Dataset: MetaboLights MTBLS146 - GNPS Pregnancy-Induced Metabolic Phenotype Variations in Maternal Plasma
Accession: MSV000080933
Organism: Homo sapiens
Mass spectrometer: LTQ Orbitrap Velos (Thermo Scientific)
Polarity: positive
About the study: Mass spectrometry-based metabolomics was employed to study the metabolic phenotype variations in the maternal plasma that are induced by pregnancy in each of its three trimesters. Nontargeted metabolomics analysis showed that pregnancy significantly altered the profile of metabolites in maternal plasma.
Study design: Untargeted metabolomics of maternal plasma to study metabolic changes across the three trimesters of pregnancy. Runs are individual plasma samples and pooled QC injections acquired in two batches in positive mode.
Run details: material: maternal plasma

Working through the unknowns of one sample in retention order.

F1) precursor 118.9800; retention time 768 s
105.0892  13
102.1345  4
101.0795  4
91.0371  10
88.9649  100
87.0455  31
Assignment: Reads as inorganic or metal-containing ion. This scan alone may not settle the call.

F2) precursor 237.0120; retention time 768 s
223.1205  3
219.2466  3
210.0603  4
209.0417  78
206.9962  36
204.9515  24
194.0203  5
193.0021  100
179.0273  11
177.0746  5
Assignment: Reads as inorganic or metal-containing ion. This scan alone may not settle the call.

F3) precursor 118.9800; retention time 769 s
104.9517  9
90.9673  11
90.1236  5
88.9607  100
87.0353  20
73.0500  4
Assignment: Reads as inorganic or metal-containing ion. This scan alone may not settle the call.

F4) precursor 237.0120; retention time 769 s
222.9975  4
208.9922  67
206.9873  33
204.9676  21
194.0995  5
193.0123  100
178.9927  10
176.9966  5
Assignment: Reads as inorganic or metal-containing ion. This scan alone may not settle the call.

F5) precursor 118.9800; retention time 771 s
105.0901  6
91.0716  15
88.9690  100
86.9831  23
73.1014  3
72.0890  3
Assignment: Reads as inorganic or metal-containing ion.

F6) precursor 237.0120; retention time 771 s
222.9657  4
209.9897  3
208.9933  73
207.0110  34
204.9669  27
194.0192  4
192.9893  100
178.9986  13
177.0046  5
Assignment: Reads as inorganic or metal-containing ion. This scan alone may not settle the call.

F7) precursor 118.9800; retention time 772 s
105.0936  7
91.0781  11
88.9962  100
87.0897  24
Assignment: Reads as inorganic or metal-containing ion. This scan alone may not settle the call.

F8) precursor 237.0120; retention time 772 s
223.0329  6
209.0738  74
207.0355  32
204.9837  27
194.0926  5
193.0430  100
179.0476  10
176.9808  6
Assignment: Reads as inorganic or metal-containing ion. This scan alone may not settle the call.
